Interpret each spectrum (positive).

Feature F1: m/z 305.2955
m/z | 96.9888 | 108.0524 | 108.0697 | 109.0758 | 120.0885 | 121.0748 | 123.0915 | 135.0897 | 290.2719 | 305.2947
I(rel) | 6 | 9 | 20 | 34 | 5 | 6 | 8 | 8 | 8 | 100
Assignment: Tentative composition C20H37N2+. Retention 7.3 min.

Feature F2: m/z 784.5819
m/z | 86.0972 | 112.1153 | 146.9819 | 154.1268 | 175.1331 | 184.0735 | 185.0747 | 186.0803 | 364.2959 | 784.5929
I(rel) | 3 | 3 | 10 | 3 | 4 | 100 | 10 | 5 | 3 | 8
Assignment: Ion C44H83NO8P+, likely [M+H]+ of C44H82NO8P; structure open. (p = 0.95). Retention 7.9 min.
Peaks: 784.5929 C44H83NO8P+ precursor | 184.0735 C5H15NO4P+

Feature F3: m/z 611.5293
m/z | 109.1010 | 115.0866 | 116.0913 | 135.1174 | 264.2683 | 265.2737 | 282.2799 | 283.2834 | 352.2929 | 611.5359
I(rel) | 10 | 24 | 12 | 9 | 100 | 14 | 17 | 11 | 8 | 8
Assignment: Ion C36H71N2O5+, likely [M+H]+ of C36H70N2O5; structure open. This scan alone may not settle the call. (p = 0.71). Retention 7.6 min.
Peaks: 611.5359 C36H71N2O5+ precursor | 282.2799 C18H36NO+ | 264.2683 C18H34N+ | 135.1174 C10H15+ | 115.0866 C5H11N2O+ | 109.1010 C8H13+
Chance of each structure for C36H70N2O5 [M+H]+: CCCCCCCCCCCCCC(=O)OC(CCCCCCCC)CCCCCCCC(=O)NC(CCCN)C(=O)O 0.17 | NAOrn 15:0/16:0, CCCCCCCCCCCCCCC(=O)OC(CCCCCCCC)CCCCCCC(=O)NC(CCCN)C(=O)O 0.11 | (3-(tetradecanoyloxy)hexadecanoyl)lysine, CCCCCCCCCCCCCC(=O)OC(CCCCCCCCCCCCC)CC(=O)NC(CCCCN)C(=O)O 0.04 | 5-amino-2-(9-decanoyloxyhenicosanoylamino)pentanoic acid, CCCCCCCCCCCCC(CCCCCCCC(=O)NC(CCCN)C(=O)O)OC(=O)CCCCCCCCC 0.03 | other 0.65

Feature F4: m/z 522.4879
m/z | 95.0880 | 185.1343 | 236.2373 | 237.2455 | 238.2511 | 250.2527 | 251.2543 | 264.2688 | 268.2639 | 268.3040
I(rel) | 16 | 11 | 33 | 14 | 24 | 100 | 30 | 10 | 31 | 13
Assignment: Likely the lipid Cer 33:2;O2 (C33H63NO3, [M+H]+). (p = 0.76). Retention 7.7 min.
Peaks: 268.2639 C17H34NO+ | 264.2688 C18H34N+ | 250.2527 C17H32N+ | 238.2511 C16H32N+ | 236.2373 C16H30N+

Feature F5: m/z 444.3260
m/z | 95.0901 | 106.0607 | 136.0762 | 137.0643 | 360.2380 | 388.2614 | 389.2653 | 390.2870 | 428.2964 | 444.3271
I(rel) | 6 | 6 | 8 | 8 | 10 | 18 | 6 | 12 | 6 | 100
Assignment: Precursor loses C4H8 to 388.2614. No confident formula. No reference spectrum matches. Retention 7.5 min.

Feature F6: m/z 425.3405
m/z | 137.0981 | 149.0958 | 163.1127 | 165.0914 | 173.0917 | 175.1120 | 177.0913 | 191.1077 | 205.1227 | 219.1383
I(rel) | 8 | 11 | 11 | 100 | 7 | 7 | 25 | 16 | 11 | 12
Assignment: [M+H]+ of C29H44O2; best candidate, uncertain: alpha-Tocotrienol, CC(C)=CCCC(C)=CCCC(C)=CCCC1(C)CCc2c(C)c(O)c(C)c(C)c2O1. (p = 0.66). Retention 7.6 min.
Peaks: 219.1383 C14H19O2+ | 205.1227 C13H17O2+ | 191.1077 C12H15O2+ | 177.0913 C11H13O2+ | 175.1120 C12H15O+ | 165.0914 C10H13O2+ | 163.1127 C11H15O+ | 149.0958 C10H13O+
Chance of each structure for C29H44O2 [M+H]+: alpha-Tocotrienol, CC(C)=CCCC(C)=CCCC(C)=CCCC1(C)CCc2c(C)c(O)c(C)c(C)c2O1 0.66 | other 0.34

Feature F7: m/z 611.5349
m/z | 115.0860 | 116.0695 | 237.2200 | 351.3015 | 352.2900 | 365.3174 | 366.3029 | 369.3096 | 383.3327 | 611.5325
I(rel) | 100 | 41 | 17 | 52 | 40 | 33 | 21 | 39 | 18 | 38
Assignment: Tentatively CCCCCCCCCCCCCC(=O)OC(CCCCCCCC)CCCCCCCC(=O)NC(CCCN)C(=O)O or a related isomer (C36H70N2O5, [M+H]+). (p = 0.52). Retention 8.0 min.
Peaks: 611.5325 C36H71N2O5+ precursor | 369.3096 C21H41N2O3+ | 366.3029 C22H40NO3+ | 365.3174 C22H41N2O2+ | 351.3015 C21H39N2O2+ | 237.2200 C16H29O+ | 116.0695 C5H10NO2+ | 115.0860 C5H11N2O+
Chance of each structure for C36H70N2O5 [M+H]+: CCCCCCCCCCCCCC(=O)OC(CCCCCCCC)CCCCCCCC(=O)NC(CCCN)C(=O)O 0.36 | NAOrn 15:0/16:0, CCCCCCCCCCCCCCC(=O)OC(CCCCCCCC)CCCCCCC(=O)NC(CCCN)C(=O)O 0.17 | CCCCCCCCCCCCCCCC(=O)OC(CCCCCCC)CCCCCCC(=O)NC(CCCN)C(=O)O 0.06 | (3-(tetradecanoyloxy)hexadecanoyl)lysine, CCCCCCCCCCCCCC(=O)OC(CCCCCCCCCCCCC)CC(=O)NC(CCCCN)C(=O)O 0.05 | CCCCCCCCCCCCCCCCC(=O)OC(CCCCCC)CCCCCCC(=O)NC(CCCN)C(=O)O 0.03 | other 0.33

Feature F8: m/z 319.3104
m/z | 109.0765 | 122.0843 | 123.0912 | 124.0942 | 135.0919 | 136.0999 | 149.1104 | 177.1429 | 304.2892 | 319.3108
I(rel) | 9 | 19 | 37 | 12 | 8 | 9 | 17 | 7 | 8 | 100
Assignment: Tentative composition C21H39N2+. This scan alone may not settle the call. (p = 0.84). Retention 7.5 min.
Peaks: 319.3108 C21H39N2+ precursor | 135.0919 C8H11N2+ | 123.0912 C7H11N2+ | 109.0765 C6H9N2+

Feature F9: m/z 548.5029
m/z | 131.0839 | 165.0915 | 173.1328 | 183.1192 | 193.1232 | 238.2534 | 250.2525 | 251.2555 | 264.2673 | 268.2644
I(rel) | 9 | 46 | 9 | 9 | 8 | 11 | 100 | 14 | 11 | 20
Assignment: A weak lead: Cer 35:3;O2, C35H65NO3, [M+H]+. (p = 0.56). Retention 7.7 min.
Peaks: 268.2644 C17H34NO+ | 264.2673 C18H34N+ | 250.2525 C17H32N+ | 238.2534 C16H32N+ | 193.1232 C12H17O2+ | 173.1328 C13H17+ | 165.0915 C10H13O2+

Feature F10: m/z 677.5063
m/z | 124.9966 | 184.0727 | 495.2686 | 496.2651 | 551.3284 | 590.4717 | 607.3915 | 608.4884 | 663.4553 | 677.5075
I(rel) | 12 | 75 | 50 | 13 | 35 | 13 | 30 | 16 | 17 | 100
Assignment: No confident formula. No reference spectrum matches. Retention 8.0 min.

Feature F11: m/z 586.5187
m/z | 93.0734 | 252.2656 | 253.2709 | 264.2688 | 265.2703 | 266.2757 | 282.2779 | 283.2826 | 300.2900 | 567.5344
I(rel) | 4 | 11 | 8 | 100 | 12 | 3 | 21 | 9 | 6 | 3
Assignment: Likely the lipid Cer 38:5;O2 (C38H67NO3, [M+H]+). This scan alone may not settle the call. (p = 0.71). Retention 7.9 min.
Peaks: 300.2900 C18H38NO2+ | 282.2779 C18H36NO+ | 264.2688 C18H34N+

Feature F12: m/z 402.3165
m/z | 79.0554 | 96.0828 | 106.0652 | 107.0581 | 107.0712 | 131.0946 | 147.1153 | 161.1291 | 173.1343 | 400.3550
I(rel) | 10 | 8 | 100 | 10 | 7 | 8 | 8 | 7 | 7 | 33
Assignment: Fragments with one fitting formula: 106.0652 C7H8N+, 79.0554 C6H7+. No confident formula. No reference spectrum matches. Retention 7.8 min.

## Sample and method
Species: Mus musculus
MS platform: impact
Study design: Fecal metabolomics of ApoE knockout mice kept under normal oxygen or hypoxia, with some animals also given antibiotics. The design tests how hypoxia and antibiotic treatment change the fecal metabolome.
Run details: material: feces; genotype: ApoE knockout
Data set: ApoE-Knockout Mice Hypoxia Antibiotics
